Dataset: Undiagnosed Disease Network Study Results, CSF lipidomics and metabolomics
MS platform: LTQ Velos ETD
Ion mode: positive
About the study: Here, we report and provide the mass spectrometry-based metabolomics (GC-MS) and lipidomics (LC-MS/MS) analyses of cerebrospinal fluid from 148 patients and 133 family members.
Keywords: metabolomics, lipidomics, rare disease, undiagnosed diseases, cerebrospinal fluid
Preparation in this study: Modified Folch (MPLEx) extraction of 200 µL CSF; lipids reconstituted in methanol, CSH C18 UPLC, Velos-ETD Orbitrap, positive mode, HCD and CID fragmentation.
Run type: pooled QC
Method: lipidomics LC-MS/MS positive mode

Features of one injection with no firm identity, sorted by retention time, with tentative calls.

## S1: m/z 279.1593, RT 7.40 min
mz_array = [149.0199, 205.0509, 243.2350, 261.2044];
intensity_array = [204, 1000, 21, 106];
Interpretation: Ion formula C16H23O4+; adduct and structure open. A better scan would help confirm this. Some main peaks are unassigned, so the spectrum may be mixed.

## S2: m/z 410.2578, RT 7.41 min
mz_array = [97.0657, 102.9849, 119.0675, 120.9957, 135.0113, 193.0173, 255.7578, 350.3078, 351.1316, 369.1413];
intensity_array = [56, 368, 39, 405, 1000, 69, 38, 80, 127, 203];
ann = ["C6H9O+", "C3H3O2S+", "", "C3H5O3S+", "C4H7O3S+", "C6H9O5S+", "", "", "", ""]
Interpretation: Tentative composition C19H40NO6S+. Confidence 0.66.
Chance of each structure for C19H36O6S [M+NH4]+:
  CCCCCCCCCCCCOC(=O)CCS(=O)(=O)CCC(=O)OC (in silico) (0.15)
  other (0.85)

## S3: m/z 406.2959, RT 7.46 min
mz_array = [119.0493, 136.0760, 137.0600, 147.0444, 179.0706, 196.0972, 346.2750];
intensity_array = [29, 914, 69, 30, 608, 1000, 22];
ann = ["", "C8H10NO+", "C8H9O2+", "", "C10H11O3+", "C10H14NO3+", ""]
Interpretation: [M+H]+ of C24H39NO4; probably methyl 3-(4-hydroxyphenyl)-2-(tetradecanoylamino)propanoate, CCCCCCCCCCCCCC(=O)NC(Cc1ccc(O)cc1)C(=O)OC or a near isomer. Likely class: Carboxylic acids and derivatives. Confidence 0.72.
Chance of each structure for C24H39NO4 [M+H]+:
  methyl 3-(4-hydroxyphenyl)-2-(tetradecanoylamino)propanoate, CCCCCCCCCCCCCC(=O)NC(Cc1ccc(O)cc1)C(=O)OC (0.72)
  CCCCCCC(CCCCCC)C(=O)NC(Cc1ccc(O)cc1)C(=O)OC (0.04)
  other (0.24)

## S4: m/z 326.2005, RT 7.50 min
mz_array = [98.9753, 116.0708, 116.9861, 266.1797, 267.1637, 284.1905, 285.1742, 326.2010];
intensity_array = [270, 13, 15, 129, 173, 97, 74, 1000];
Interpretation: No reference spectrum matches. No confident formula. Losses from the precursor: C2H2O to 284.1905, C2H4O2 to 266.1797.

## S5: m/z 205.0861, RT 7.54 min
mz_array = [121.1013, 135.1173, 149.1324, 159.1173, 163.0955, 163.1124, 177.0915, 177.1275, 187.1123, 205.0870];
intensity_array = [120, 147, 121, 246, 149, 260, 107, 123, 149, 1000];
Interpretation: Tentative composition C12H13O3+. A better scan would help confirm this.

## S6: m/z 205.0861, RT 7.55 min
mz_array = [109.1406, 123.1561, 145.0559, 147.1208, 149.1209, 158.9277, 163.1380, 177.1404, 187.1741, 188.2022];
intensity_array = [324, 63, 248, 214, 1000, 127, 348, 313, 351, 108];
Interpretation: Tentative composition C12H13O3+. A better scan would help confirm this. Some main peaks are unassigned, so the spectrum may be mixed.

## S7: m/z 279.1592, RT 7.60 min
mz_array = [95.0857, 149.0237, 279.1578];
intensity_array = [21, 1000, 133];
ann = ["", "C8H5O3+", "C16H23O4+ (precursor)"]
Interpretation: Tentatively Dibutyl phthalate, CCCCOC(=O)c1ccccc1C(=O)OCCCC or a related isomer (C16H22O4, [M+H]+). Confidence 0.52.
Chance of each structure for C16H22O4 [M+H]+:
  Dibutyl phthalate, CCCCOC(=O)c1ccccc1C(=O)OCCCC (0.52)
  Diisobutyl phthalate, CC(C)COC(=O)c1ccccc1C(=O)OCC(C)C (0.07)
  MEHP, CCCCC(CC)COC(=O)c1ccccc1C(=O)O (0.05)
  other (0.36)

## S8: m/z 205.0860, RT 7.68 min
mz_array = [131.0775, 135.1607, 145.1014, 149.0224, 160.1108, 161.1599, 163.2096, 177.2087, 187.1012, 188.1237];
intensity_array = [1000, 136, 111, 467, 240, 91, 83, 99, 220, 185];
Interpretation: Tentative composition C12H13O3+. A better scan would help confirm this. Some main peaks are unassigned, so the spectrum may be mixed.

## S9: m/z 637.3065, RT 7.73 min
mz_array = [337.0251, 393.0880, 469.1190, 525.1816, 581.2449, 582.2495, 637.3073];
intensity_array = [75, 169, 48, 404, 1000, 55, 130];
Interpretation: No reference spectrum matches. Formula candidates: C27H50NaO15+ (score 0.23, explains 96%); C28H46N4NaO11+ (score 0.10, explains 88%). Losses from the precursor: C4H8 to 581.2449.

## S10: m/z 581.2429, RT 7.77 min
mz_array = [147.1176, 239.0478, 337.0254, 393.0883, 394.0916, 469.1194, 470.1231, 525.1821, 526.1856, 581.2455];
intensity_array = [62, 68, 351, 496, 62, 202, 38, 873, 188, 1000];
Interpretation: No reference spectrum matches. No confident formula. Losses from the precursor: C4H8 to 525.1821. Low-mass fragments fit 147.1176 C11H15+.

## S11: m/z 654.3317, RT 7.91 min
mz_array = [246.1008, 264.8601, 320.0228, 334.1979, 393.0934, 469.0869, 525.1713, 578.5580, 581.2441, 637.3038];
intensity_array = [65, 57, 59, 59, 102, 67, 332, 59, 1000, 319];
ann = ["", "", "", "", "", "", "", "", "C29H43O8P2+ loss of C4H11N", ""]
Interpretation: Tentative composition C33H54NO8P2+. Confidence 0.58.
Chance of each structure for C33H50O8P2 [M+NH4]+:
  CC(C)(C)c1ccc(OP2(=O)OCC3(CO2)COP(=O)(Oc2ccc(C(C)(C)C)cc2C(C)(C)C)OC3)c(C(C)(C)C)c1 (0.32)
  other (0.68)

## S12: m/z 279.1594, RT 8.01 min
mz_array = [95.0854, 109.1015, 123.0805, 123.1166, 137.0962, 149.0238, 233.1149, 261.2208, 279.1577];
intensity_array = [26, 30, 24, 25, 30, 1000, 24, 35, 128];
ann = ["", "", "", "", "", "C8H5O3+", "", "", "C16H23O4+ (precursor)"]
Interpretation: Tentatively Dibutyl phthalate, CCCCOC(=O)c1ccccc1C(=O)OCCCC or a related isomer (C16H22O4, [M+H]+). Confidence 0.51.
Chance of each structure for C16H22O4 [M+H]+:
  Dibutyl phthalate, CCCCOC(=O)c1ccccc1C(=O)OCCCC (0.51)
  Diisobutyl phthalate, CC(C)COC(=O)c1ccccc1C(=O)OCC(C)C (0.07)
  MEHP, CCCCC(CC)COC(=O)c1ccccc1C(=O)O (0.05)
  other (0.37)

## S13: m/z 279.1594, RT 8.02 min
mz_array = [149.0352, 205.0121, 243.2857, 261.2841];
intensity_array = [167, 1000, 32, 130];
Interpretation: Ion formula C16H23O4+; adduct and structure open. A better scan would help confirm this. Some main peaks are unassigned, so the spectrum may be mixed.

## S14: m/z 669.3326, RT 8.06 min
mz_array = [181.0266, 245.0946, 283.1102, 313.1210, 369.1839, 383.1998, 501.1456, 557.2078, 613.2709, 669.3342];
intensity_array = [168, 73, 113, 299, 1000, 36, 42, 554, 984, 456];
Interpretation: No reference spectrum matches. Formula candidates: C34H55O9P2+ (score 0.23, explains 100%). Losses from the precursor: C4H8 to 613.2709.

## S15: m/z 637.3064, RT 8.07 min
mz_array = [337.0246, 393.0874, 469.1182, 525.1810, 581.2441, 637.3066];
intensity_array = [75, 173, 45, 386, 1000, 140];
ann = ["C11H15O8P2+", "C15H23O8P2+", "C21H27O8P2+", "C25H35O8P2+", "C29H43O8P2+ loss of C4H8", "C33H51O8P2+ (precursor)"]
Interpretation: Tentative composition C33H51O8P2+. This ion alone may not settle the call. Confidence 0.71.

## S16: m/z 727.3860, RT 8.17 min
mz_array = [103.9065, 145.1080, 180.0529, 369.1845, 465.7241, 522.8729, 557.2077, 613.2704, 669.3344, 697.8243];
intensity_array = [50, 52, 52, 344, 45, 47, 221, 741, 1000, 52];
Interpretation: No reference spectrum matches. Formula candidates: C32H59N2O16+ (score 0.09, explains 66%).

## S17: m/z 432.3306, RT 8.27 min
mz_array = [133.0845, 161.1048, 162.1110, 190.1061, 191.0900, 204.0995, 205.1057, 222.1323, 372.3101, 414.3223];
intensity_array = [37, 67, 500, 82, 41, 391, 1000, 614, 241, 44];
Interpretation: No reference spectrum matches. No confident formula. Losses from the precursor: C2H4O2 to 372.3101.

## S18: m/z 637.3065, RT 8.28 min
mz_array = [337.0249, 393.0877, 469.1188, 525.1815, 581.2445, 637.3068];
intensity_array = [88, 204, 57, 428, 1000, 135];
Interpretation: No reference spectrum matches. Formula candidates: C29H49O15+ (score 0.73, explains 92%). The first would be C29H48O15 as [M+H]+. If C29H49O15+: peaks explained: 581.2445 C25H41O15+, 525.1815 C21H33O15+, 469.1188 C17H25O15+, 393.0877 C11H21O15+, 337.0249 C7H13O15+. Losses from the precursor: C4H8 to 581.2445.

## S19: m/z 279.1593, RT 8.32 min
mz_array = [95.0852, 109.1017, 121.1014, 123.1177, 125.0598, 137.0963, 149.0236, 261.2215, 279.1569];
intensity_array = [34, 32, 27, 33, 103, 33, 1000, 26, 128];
ann = ["", "", "", "", "C7H9O2+", "", "C8H5O3+", "", "C16H23O4+ (precursor)"]
Interpretation: Tentatively Dibutyl phthalate, CCCCOC(=O)c1ccccc1C(=O)OCCCC or a related isomer (C16H22O4, [M+H]+). Confidence 0.51.
Chance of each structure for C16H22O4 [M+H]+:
  Dibutyl phthalate, CCCCOC(=O)c1ccccc1C(=O)OCCCC (0.51)
  Diisobutyl phthalate, CC(C)COC(=O)c1ccccc1C(=O)OCC(C)C (0.07)
  MEHP, CCCCC(CC)COC(=O)c1ccccc1C(=O)O (0.05)
  other (0.37)

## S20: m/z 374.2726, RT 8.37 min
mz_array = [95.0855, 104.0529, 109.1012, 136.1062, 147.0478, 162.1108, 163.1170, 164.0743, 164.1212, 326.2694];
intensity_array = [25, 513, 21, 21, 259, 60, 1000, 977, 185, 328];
ann = ["", "C4H10NS+", "", "", "C6H11O2S+", "", "", "C6H14NO2S+", "", "C19H36NO3+ loss of CH4S"]
Interpretation: Tentative composition C20H40NO3S+. Confidence 0.76.
Chance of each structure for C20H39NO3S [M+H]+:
  CCCCCCCCCCCCCC(=O)NC(CCSC)C(=O)OC (0.17)
  other (0.83)

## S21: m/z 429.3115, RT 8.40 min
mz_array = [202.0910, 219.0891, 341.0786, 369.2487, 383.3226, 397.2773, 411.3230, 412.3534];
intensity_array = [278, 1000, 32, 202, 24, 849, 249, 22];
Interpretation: Ion formula C26H41N2O3+; adduct and structure open. A better scan would help confirm this.

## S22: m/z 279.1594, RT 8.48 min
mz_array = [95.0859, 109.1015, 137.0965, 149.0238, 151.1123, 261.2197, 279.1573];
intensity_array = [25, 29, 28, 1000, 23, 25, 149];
ann = ["", "", "", "C8H5O3+", "", "", "C16H23O4+ (precursor)"]
Interpretation: Tentatively Dibutyl phthalate, CCCCOC(=O)c1ccccc1C(=O)OCCCC or a related isomer (C16H22O4, [M+H]+). Confidence 0.51.
Chance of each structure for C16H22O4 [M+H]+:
  Dibutyl phthalate, CCCCOC(=O)c1ccccc1C(=O)OCCCC (0.51)
  Diisobutyl phthalate, CC(C)COC(=O)c1ccccc1C(=O)OCC(C)C (0.07)
  MEHP, CCCCC(CC)COC(=O)c1ccccc1C(=O)O (0.05)
  other (0.37)

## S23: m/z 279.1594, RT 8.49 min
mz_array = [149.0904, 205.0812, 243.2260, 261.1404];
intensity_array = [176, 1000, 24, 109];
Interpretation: Tentative composition C16H23O4+. Some main peaks are unassigned, so the spectrum may be mixed.

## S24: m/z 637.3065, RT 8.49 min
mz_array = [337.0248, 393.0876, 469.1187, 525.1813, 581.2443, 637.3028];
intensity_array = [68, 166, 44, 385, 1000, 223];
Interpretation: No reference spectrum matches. Formula candidates: C29H49O15+ (score 0.75, explains 92%). The first would be C29H48O15 as [M+H]+. If C29H49O15+: fragments: 581.2443 C25H41O15+, 525.1813 C21H33O15+, 469.1187 C17H25O15+, 393.0876 C11H21O15+, 337.0248 C7H13O15+. Losses from the precursor: C4H8 to 581.2443.

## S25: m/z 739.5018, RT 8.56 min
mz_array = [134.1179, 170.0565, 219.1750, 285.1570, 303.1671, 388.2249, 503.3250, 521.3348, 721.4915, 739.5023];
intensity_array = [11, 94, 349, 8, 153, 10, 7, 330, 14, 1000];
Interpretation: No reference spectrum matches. Formula candidates: C42H67N4O7+ (score 0.37, explains 100%). Low-mass fragments fit 170.0565 C6H8N3O3+.

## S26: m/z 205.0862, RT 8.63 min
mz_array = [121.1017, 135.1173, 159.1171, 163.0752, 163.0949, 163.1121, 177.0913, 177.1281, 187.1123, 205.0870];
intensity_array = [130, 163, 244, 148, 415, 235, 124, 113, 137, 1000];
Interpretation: Tentative composition C12H13O3+. A better scan would help confirm this.

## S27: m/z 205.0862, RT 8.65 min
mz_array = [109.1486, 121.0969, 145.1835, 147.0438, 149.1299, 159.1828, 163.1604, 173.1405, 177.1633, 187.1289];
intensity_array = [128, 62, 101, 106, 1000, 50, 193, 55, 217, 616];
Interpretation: Tentative composition C12H13O3+. A better scan would help confirm this. Some main peaks are unassigned, so the spectrum may be mixed.

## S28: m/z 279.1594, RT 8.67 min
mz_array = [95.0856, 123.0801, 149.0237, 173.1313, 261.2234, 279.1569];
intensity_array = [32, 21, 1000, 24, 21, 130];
ann = ["", "", "C8H5O3+", "", "", "C16H23O4+ (precursor)"]
Interpretation: Tentatively Dibutyl phthalate, CCCCOC(=O)c1ccccc1C(=O)OCCCC or a related isomer (C16H22O4, [M+H]+). Confidence 0.51.
Chance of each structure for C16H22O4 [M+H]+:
  Dibutyl phthalate, CCCCOC(=O)c1ccccc1C(=O)OCCCC (0.51)
  Diisobutyl phthalate, CC(C)COC(=O)c1ccccc1C(=O)OCC(C)C (0.07)
  MEHP, CCCCC(CC)COC(=O)c1ccccc1C(=O)O (0.05)
  other (0.37)

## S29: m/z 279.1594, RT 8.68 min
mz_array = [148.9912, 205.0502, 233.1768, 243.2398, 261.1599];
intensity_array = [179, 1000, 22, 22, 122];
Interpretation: Ion formula C16H23O4+; adduct and structure open. A better scan would help confirm this. Some main peaks are unassigned, so the spectrum may be mixed.

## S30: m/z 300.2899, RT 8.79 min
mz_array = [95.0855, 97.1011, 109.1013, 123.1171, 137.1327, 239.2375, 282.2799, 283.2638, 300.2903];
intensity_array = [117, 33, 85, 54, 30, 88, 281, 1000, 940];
ann = ["C7H11+", "", "C8H13+", "C9H15+", "", "C16H31O+ loss of C2H7NO", "C18H36NO+ loss of H2O", "C18H35O2+ loss of NH3", "C18H38NO2+ (precursor)"]
Interpretation: [M+H]+ of C18H37NO2; probably Palmitoylethanolamide, CCCCCCCCCCCCCCCC(=O)NCCO or a near isomer. Confidence 0.75.
Chance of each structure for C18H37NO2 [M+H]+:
  Palmitoylethanolamide, CCCCCCCCCCCCCCCC(=O)NCCO (0.75)
  2-aminoethyl hexadecanoate, CCCCCCCCCCCCCCCC(=O)OCCN (0.04)
  other (0.21)

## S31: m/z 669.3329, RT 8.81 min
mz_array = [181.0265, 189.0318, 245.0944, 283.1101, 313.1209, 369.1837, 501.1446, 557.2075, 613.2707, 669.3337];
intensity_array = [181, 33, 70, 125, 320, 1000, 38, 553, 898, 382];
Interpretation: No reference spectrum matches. Formula candidates: C34H55O9P2+ (score 0.19, explains 100%). Losses from the precursor: C4H8 to 613.2707.

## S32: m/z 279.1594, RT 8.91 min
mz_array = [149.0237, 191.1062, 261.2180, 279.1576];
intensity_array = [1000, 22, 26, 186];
ann = ["C8H5O3+", "", "", "C16H23O4+ (precursor)"]
Interpretation: Tentatively Dibutyl phthalate, CCCCOC(=O)c1ccccc1C(=O)OCCCC or a related isomer (C16H22O4, [M+H]+). Confidence 0.51.
Chance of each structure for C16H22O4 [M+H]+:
  Dibutyl phthalate, CCCCOC(=O)c1ccccc1C(=O)OCCCC (0.51)
  Diisobutyl phthalate, CC(C)COC(=O)c1ccccc1C(=O)OCC(C)C (0.07)
  MEHP, CCCCC(CC)COC(=O)c1ccccc1C(=O)O (0.05)
  other (0.37)

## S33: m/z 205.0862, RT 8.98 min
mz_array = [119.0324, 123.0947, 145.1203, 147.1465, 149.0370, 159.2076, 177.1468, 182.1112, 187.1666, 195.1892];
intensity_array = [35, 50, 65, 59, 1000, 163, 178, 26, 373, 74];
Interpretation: Tentative composition C12H13O3+. A better scan would help confirm this. Some main peaks are unassigned, so the spectrum may be mixed.

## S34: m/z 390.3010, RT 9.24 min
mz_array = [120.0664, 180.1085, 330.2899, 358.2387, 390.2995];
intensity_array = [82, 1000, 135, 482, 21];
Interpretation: Tentative composition C24H40NO3+. A better scan would help confirm this. Some main peaks are unassigned, so the spectrum may be mixed.
